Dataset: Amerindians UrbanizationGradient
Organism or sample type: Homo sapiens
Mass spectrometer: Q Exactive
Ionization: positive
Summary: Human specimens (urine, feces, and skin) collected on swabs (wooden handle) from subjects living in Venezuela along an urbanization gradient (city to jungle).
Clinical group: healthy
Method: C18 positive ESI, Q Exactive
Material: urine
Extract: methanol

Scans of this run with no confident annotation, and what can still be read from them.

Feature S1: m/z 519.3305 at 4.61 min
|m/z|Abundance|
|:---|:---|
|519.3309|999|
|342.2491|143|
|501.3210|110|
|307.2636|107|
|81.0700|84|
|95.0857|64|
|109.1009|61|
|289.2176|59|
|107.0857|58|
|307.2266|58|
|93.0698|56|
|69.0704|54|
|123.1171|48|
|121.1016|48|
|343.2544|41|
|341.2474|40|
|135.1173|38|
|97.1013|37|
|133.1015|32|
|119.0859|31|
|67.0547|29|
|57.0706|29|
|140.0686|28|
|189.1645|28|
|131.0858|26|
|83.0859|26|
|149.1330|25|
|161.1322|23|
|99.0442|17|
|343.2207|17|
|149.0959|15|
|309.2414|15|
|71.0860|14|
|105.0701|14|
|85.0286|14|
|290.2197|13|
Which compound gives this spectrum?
Ion formula probably C28H48NaO7+. This scan alone may not settle the call. Estimated probability 0.75.
Annotated peaks: 57.0706 C4H9+; 67.0547 C5H7+; 69.0704 C5H9+; 71.0860 C5H11+; 81.0700 C6H9+; 83.0859 C6H11+; 85.0286 C4H5O2+; 93.0698 C7H9+; 95.0857 C7H11+; 97.1013 C7H13+; 99.0442 C5H7O2+; 105.0701 C8H9+; 107.0857 C8H11+; 109.1009 C8H13+; 119.0859 C9H11+; 121.1016 C9H13+; 123.1171 C9H15+; 131.0858 C10H11+; 133.1015 C10H13+; 135.1173 C10H15+; 149.0959 C10H13O+; 149.1330 C11H17+; 161.1322 C12H17+; 189.1645 C14H21+; 289.2176 C19H29O2+; 307.2266 C19H31O3+; 307.2636 C20H35O2+; 341.2474 C21H34NaO2+ (loss of C7H14O5); 501.3210 C28H46NaO6+ (loss of H2O); 519.3309 precursor

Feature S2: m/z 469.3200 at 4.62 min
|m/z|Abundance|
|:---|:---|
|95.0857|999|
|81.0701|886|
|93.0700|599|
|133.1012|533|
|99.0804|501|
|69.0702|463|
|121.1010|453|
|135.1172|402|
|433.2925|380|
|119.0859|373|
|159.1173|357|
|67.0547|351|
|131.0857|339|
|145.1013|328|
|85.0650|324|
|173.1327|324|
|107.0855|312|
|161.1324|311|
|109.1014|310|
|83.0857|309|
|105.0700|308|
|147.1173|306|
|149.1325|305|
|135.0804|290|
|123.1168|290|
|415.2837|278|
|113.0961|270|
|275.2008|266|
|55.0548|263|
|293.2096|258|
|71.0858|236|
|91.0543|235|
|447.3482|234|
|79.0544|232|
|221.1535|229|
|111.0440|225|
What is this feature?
By mass alone: 173.1327 C13H17+, 161.1324 C12H17+, 159.1173 C12H15+, 149.1325 C11H17+, 147.1173 C11H15+, 145.1013 C11H13+, 135.1172 C10H15+, 133.1012 C10H13+, 131.0857 C10H11+, 123.1168 C9H15+, 121.1010 C9H13+, 119.0859 C9H11+, 109.1014 C8H13+, 107.0855 C8H11+, 105.0700 C8H9+, 95.0857 C7H11+, 93.0700 C7H9+, 91.0543 C7H7+, 85.0650 C5H9O+, 83.0857 C6H11+, 81.0701 C6H9+, 79.0544 C6H7+, 71.0858 C5H11+, 69.0702 C5H9+, 67.0547 C5H7+, 55.0548 C4H7+. Possible markers: 91.0543 (benzyl or tropylium). No confident formula. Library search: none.

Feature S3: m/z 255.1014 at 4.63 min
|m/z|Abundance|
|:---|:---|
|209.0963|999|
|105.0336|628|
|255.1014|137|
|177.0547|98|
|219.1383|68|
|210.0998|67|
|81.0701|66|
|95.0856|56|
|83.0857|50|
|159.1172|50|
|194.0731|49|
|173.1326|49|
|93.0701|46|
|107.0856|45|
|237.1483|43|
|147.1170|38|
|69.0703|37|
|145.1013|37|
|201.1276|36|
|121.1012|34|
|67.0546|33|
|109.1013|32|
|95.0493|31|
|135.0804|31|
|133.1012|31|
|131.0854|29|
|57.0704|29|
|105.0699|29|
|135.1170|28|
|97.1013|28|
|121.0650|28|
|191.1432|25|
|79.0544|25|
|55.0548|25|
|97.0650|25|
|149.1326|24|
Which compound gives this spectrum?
Likely Ketoprofen, CC(C(=O)O)c1cccc(C(=O)c2ccccc2)c1 (C16H14O3, [M+H]+). Likely class: Benzene and substituted derivatives. Estimated probability 0.72.
Possible structures for C16H14O3 [M+H]+ (probability): Ketoprofen, CC(C(=O)O)c1cccc(C(=O)c2ccccc2)c1, p=0.72; other, p=0.28
Annotated peaks: 81.0701 C6H9+ (loss of C10H6O3); 93.0701 C7H9+ (loss of C9H6O3); 105.0336 C7H5O+ benzoyl; 107.0856 C8H11+ (loss of C8H4O3); 177.0547 C10H9O3+ (piece *C(=O)c1cccc(C(C)C(=O)O)c1); 209.0963 C15H13O+ (loss of CH2O2); 255.1014 precursor

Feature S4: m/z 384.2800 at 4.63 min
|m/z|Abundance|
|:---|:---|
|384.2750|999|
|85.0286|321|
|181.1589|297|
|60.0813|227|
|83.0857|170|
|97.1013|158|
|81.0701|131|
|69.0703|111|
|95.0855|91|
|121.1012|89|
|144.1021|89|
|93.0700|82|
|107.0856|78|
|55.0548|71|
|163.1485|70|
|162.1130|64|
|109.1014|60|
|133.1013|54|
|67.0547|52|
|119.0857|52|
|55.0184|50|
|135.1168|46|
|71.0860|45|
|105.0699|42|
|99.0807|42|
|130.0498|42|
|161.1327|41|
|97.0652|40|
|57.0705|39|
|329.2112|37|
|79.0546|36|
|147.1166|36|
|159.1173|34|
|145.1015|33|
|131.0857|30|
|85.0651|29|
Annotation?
By mass alone: 163.1485 C12H19+, 162.1130 C7H16NO3+, 161.1327 C12H17+, 159.1173 C12H15+, 147.1166 C11H15+, 145.1015 C11H13+, 135.1168 C10H15+, 133.1013 C10H13+, 131.0857 C10H11+, 130.0498 C5H8NO3+, 121.1012 C9H13+, 119.0857 C9H11+, 109.1014 C8H13+, 107.0856 C8H11+, 105.0699 C8H9+, 99.0807 C6H11O+, 97.1013 C7H13+, 97.0652 C6H9O+, 95.0855 C7H11+, 93.0700 C7H9+, 85.0651 C5H9O+, 85.0286 C4H5O2+, 83.0857 C6H11+, 81.0701 C6H9+, 79.0546 C6H7+, 71.0860 C5H11+, 69.0703 C5H9+, 67.0547 C5H7+, 60.0813 C3H10N+, 57.0705 C4H9+, 55.0548 C4H7+, 55.0184 C3H3O+. Possible markers: 85.0286 (the acylcarnitine marker). No confident formula. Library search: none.

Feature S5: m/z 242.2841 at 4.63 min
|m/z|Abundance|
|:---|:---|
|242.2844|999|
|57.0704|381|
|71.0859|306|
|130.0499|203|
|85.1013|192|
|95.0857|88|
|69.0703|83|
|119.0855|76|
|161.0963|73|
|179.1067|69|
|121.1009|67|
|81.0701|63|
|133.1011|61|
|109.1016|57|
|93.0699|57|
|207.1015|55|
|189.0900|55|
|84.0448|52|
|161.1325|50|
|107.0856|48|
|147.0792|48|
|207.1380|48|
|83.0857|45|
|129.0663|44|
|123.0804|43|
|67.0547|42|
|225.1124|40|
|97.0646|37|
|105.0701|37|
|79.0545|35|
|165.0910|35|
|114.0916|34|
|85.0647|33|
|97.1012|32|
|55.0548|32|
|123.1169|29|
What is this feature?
The ion is C16H36N+. This scan alone may not settle the call.

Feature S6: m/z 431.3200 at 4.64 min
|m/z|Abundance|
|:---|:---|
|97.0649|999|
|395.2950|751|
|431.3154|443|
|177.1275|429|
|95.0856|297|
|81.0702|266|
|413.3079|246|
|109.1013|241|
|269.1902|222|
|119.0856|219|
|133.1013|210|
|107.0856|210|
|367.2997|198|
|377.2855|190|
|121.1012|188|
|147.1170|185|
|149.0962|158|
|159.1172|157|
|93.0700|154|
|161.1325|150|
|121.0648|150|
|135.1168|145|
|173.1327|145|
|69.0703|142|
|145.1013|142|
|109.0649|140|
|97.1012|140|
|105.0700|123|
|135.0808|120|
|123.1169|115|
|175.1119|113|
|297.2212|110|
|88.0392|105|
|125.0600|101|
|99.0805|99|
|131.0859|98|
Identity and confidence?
By mass alone: 173.1327 C13H17+, 161.1325 C12H17+, 159.1172 C12H15+, 147.1170 C11H15+, 145.1013 C11H13+, 135.1168 C10H15+, 135.0808 C9H11O+, 133.1013 C10H13+, 131.0859 C10H11+, 125.0600 C7H9O2+, 123.1169 C9H15+, 121.1012 C9H13+, 119.0856 C9H11+, 109.1013 C8H13+, 107.0856 C8H11+, 105.0700 C8H9+, 97.1012 C7H13+, 95.0856 C7H11+, 93.0700 C7H9+, 88.0392 C3H6NO2+, 81.0702 C6H9+, 69.0703 C5H9+. No confident formula. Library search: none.

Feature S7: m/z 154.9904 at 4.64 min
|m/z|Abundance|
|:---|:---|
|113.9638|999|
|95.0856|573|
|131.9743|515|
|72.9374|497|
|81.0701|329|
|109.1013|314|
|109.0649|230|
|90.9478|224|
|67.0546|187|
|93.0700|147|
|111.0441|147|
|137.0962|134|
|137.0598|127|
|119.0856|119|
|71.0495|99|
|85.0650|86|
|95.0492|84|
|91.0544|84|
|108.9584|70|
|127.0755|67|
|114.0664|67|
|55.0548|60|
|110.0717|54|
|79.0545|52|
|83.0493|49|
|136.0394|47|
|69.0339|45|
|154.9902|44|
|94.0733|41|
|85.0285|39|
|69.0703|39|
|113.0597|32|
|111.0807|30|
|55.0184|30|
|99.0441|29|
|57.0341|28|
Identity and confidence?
Reads as iron adduct ion (FeC4H7N2O+). Estimated probability 0.95.

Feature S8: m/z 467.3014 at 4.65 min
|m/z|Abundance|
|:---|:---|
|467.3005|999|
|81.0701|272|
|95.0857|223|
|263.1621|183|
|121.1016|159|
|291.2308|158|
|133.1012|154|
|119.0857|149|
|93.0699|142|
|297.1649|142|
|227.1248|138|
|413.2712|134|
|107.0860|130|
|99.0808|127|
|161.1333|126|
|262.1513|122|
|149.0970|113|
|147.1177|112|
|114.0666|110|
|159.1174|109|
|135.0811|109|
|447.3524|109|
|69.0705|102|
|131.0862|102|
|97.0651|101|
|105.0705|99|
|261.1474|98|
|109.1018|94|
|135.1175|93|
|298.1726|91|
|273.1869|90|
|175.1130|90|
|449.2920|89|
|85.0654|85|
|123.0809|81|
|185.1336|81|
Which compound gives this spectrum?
Ion formula probably C26H43O7+. Estimated probability 0.61.
Annotated peaks: 69.0705 C5H9+; 81.0701 C6H9+; 85.0654 C5H9O+; 93.0699 C7H9+; 95.0857 C7H11+; 97.0651 C6H9O+; 99.0808 C6H11O+; 105.0705 C8H9+; 107.0860 C8H11+; 109.1018 C8H13+; 119.0857 C9H11+; 121.1016 C9H13+; 123.0809 C8H11O+; 131.0862 C10H11+; 133.1012 C10H13+; 135.0811 C9H11O+; 135.1175 C10H15+; 147.1177 C11H15+; 149.0970 C10H13O+; 159.1174 C12H15+; 161.1333 C12H17+; 175.1130 C12H15O+; 185.1336 C14H17+; 261.1474 C16H21O3+; 291.2308 C19H31O2+ (loss of C7H12O5); 413.2712 C26H37O4+ (loss of 3 H2O); 449.2920 C26H41O6+ (loss of H2O); 467.3005 precursor

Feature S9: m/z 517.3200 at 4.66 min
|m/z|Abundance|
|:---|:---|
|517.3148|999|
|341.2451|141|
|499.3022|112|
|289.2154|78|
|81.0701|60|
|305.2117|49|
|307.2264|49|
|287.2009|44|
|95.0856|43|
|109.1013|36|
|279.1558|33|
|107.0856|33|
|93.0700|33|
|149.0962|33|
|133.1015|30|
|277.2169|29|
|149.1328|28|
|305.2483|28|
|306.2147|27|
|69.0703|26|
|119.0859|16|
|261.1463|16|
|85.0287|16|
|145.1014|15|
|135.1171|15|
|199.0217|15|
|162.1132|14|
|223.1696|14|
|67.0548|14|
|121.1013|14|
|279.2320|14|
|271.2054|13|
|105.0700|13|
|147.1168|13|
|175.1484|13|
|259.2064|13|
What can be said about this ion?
By mass alone: 162.1132 C7H16NO3+, 149.1328 C11H17+, 147.1168 C11H15+, 145.1014 C11H13+, 135.1171 C10H15+, 133.1015 C10H13+, 121.1013 C9H13+, 119.0859 C9H11+, 109.1013 C8H13+, 107.0856 C8H11+, 105.0700 C8H9+, 95.0856 C7H11+, 93.0700 C7H9+, 85.0287 C4H5O2+, 81.0701 C6H9+, 69.0703 C5H9+, 67.0548 C5H7+. No confident formula. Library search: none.

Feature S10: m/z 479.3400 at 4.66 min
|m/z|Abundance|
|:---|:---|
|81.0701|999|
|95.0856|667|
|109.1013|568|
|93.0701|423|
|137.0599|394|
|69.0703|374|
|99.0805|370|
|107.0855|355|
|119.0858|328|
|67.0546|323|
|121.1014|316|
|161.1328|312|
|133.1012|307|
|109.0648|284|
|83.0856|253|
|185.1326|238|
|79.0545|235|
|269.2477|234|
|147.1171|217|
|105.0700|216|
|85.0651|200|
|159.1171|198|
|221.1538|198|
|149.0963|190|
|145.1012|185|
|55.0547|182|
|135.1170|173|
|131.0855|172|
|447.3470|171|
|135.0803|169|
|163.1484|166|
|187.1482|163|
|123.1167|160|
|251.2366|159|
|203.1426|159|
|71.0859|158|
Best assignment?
Likely formula C28H46O6 ([M+H]+, ion C28H47O6+). Estimated probability 0.81.
Annotated peaks: 55.0547 C4H7+; 67.0546 C5H7+; 69.0703 C5H9+; 71.0859 C5H11+; 79.0545 C6H7+; 81.0701 C6H9+; 83.0856 C6H11+; 85.0651 C5H9O+; 93.0701 C7H9+; 95.0856 C7H11+; 99.0805 C6H11O+; 105.0700 C8H9+; 107.0855 C8H11+; 109.0648 C7H9O+; 109.1013 C8H13+; 119.0858 C9H11+; 121.1014 C9H13+; 123.1167 C9H15+; 131.0855 C10H11+; 133.1012 C10H13+; 135.0803 C9H11O+; 135.1170 C10H15+; 137.0599 C8H9O2+; 145.1012 C11H13+; 147.1171 C11H15+; 149.0963 C10H13O+; 159.1171 C12H15+; 161.1328 C12H17+; 163.1484 C12H19+; 185.1326 C14H17+; 187.1482 C14H19+; 203.1426 C14H19O+; 221.1538 C14H21O2+; 251.2366 C17H31O+; 269.2477 C17H33O2+

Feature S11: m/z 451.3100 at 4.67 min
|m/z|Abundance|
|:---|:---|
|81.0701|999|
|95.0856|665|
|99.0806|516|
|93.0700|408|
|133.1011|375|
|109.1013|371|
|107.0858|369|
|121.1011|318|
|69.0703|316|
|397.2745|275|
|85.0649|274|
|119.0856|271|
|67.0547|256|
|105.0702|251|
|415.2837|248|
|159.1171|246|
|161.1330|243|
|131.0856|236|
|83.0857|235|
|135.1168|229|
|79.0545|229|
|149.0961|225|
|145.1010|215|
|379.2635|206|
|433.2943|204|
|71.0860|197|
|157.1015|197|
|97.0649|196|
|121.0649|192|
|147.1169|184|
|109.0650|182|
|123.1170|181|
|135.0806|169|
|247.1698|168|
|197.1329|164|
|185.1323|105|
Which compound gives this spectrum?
By mass alone: 161.1330 C12H17+, 159.1171 C12H15+, 157.1015 C12H13+, 147.1169 C11H15+, 145.1010 C11H13+, 135.1168 C10H15+, 133.1011 C10H13+, 131.0856 C10H11+, 123.1170 C9H15+, 121.1011 C9H13+, 119.0856 C9H11+, 109.1013 C8H13+, 107.0858 C8H11+, 105.0702 C8H9+, 95.0856 C7H11+, 93.0700 C7H9+, 83.0857 C6H11+, 81.0701 C6H9+, 79.0545 C6H7+, 71.0860 C5H11+, 69.0703 C5H9+, 67.0547 C5H7+. No confident formula. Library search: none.

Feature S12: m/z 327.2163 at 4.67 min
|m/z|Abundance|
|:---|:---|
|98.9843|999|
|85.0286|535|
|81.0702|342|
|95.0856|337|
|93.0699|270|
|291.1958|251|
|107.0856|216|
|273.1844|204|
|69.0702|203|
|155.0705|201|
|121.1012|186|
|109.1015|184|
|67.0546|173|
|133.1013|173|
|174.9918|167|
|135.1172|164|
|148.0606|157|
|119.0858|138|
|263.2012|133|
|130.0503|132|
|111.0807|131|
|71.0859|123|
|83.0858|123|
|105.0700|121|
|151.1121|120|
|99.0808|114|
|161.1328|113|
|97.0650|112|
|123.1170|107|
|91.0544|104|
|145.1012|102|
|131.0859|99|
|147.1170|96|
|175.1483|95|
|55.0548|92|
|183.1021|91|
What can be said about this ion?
Likely formula C18H30O5 ([M+H]+, ion C18H31O5+). Estimated probability 0.83.
Annotated peaks: 55.0548 C4H7+; 67.0546 C5H7+; 69.0702 C5H9+; 71.0859 C5H11+; 81.0702 C6H9+; 83.0858 C6H11+; 85.0286 C4H5O2+; 91.0544 C7H7+; 93.0699 C7H9+; 95.0856 C7H11+; 97.0650 C6H9O+; 99.0808 C6H11O+; 105.0700 C8H9+; 107.0856 C8H11+; 109.1015 C8H13+; 111.0807 C7H11O+; 119.0858 C9H11+; 121.1012 C9H13+; 123.1170 C9H15+; 131.0859 C10H11+ (loss of C8H20O5); 133.1013 C10H13+ (loss of C8H18O5); 135.1172 C10H15+ (loss of C8H16O5); 145.1012 C11H13+ (loss of C7H18O5); 147.1170 C11H15+ (loss of C7H16O5); 151.1121 C10H15O+ (loss of C8H16O4); 155.0705 C8H11O3+ (loss of C10H20O2); 161.1328 C12H17+ (loss of C6H14O5); 175.1483 C13H19+ (loss of C5H12O5); 183.1021 C10H15O3+ (loss of C8H16O2); 263.2012 C17H27O2+ (loss of CH2O2 + H2O); 273.1844 C18H25O2+ (loss of 3 H2O); 291.1958 C18H27O3+ (loss of 2 H2O)

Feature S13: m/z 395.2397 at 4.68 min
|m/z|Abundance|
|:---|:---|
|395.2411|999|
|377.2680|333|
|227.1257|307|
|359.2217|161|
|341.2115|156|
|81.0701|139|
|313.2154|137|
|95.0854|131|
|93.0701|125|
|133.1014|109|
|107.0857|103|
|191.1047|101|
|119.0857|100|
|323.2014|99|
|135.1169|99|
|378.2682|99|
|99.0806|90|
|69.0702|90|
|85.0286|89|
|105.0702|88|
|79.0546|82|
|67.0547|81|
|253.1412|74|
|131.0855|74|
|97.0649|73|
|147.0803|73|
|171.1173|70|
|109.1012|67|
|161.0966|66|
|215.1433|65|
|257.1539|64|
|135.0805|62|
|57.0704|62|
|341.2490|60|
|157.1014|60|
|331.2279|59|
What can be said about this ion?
Likely formula C20H36O6 ([M+Na]+, ion C20H36NaO6+). Estimated probability 0.76.
Annotated peaks: 57.0704 C4H9+; 67.0547 C5H7+; 69.0702 C5H9+; 79.0546 C6H7+; 81.0701 C6H9+; 85.0286 C4H5O2+; 93.0701 C7H9+; 95.0854 C7H11+; 97.0649 C6H9O+; 99.0806 C6H11O+; 105.0702 C8H9+; 107.0857 C8H11+; 109.1012 C8H13+; 119.0857 C9H11+; 131.0855 C10H11+; 133.1014 C10H13+; 135.0805 C9H11O+; 135.1169 C10H15+; 147.0803 C10H11O+; 157.1014 C12H13+; 161.0966 C11H13O+; 171.1173 C13H15+; 191.1047 C10H16NaO2+; 215.1433 C15H19O+ (loss of C5H17NaO5); 227.1257 C10H20NaO4+ (loss of C10H16O2); 253.1412 C12H22NaO4+ (loss of C8H14O2); 257.1539 C17H21O2+ (loss of C3H15NaO4); 395.2411 precursor

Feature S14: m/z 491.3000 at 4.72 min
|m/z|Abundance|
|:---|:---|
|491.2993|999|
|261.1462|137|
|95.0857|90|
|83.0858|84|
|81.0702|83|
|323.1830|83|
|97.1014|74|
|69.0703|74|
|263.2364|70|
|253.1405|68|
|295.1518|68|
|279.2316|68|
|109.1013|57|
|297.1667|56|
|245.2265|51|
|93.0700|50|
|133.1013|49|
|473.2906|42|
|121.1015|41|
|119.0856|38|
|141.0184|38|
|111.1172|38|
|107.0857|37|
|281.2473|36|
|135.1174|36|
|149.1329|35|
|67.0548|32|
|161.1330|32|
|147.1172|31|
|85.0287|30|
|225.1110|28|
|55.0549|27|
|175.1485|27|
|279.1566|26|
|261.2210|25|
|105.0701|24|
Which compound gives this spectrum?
Neutral losses: H2O to 473.2906. By mass alone: 161.1330 C12H17+, 149.1329 C11H17+, 147.1172 C11H15+, 135.1174 C10H15+, 133.1013 C10H13+, 121.1015 C9H13+, 119.0856 C9H11+, 111.1172 C8H15+, 109.1013 C8H13+, 107.0857 C8H11+, 105.0701 C8H9+, 97.1014 C7H13+, 95.0857 C7H11+, 93.0700 C7H9+, 85.0287 C4H5O2+, 83.0858 C6H11+, 81.0702 C6H9+, 69.0703 C5H9+, 67.0548 C5H7+, 55.0549 C4H7+. Candidate ion formulas, none certain: C26H44NaO7+ (100% of fragment height). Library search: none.

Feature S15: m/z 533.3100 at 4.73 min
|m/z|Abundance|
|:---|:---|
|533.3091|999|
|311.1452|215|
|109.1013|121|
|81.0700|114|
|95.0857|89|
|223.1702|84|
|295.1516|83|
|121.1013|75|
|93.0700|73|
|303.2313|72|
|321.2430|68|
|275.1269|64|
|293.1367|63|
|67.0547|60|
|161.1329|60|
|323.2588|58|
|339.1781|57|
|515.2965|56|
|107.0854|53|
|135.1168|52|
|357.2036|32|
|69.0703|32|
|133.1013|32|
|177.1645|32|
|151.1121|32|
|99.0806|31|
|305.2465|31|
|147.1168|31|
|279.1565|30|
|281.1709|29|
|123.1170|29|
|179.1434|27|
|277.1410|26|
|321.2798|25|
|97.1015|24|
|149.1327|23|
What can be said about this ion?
Ion formula probably C28H46NaO8+. Estimated probability 0.70.
Annotated peaks: 67.0547 C5H7+; 69.0703 C5H9+; 81.0700 C6H9+; 93.0700 C7H9+; 95.0857 C7H11+; 97.1015 C7H13+; 99.0806 C6H11O+; 107.0854 C8H11+; 109.1013 C8H13+; 121.1013 C9H13+; 123.1170 C9H15+; 133.1013 C10H13+; 135.1168 C10H15+; 147.1168 C11H15+; 149.1327 C11H17+; 151.1121 C10H15O+; 161.1329 C12H17+; 177.1645 C13H21+; 179.1434 C12H19O+; 223.1702 C14H23O2+; 277.1410 C14H22NaO4+; 279.1565 C14H24NaO4+; 293.1367 C14H22NaO5+; 295.1516 C14H24NaO5+; 311.1452 C14H24NaO6+; 321.2430 C20H33O3+; 321.2798 C21H37O2+; 323.2588 C20H35O3+; 339.1781 C16H28NaO6+ (loss of C12H18O2); 357.2036 C20H30NaO4+ (loss of C8H16O4); 515.2965 C28H44NaO7+ (loss of H2O); 533.3091 precursor

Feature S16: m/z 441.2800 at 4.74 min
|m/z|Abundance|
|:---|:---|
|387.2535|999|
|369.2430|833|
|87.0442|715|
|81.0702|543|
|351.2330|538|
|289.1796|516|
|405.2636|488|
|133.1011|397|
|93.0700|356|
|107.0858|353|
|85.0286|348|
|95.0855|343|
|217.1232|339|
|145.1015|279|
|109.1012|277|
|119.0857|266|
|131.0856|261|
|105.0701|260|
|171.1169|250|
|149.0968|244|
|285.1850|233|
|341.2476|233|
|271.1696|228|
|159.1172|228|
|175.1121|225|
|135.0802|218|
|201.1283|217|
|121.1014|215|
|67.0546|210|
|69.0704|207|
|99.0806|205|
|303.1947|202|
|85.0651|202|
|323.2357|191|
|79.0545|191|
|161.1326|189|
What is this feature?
By mass alone: 171.1169 C13H15+, 161.1326 C12H17+, 159.1172 C12H15+, 149.0968 C10H13O+, 145.1015 C11H13+, 133.1011 C10H13+, 131.0856 C10H11+, 121.1014 C9H13+, 119.0857 C9H11+, 109.1012 C8H13+, 107.0858 C8H11+, 105.0701 C8H9+, 95.0855 C7H11+, 93.0700 C7H9+, 87.0442 C4H7O2+, 85.0651 C5H9O+, 85.0286 C4H5O2+, 81.0702 C6H9+, 79.0545 C6H7+, 69.0704 C5H9+, 67.0546 C5H7+. No confident formula. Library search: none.
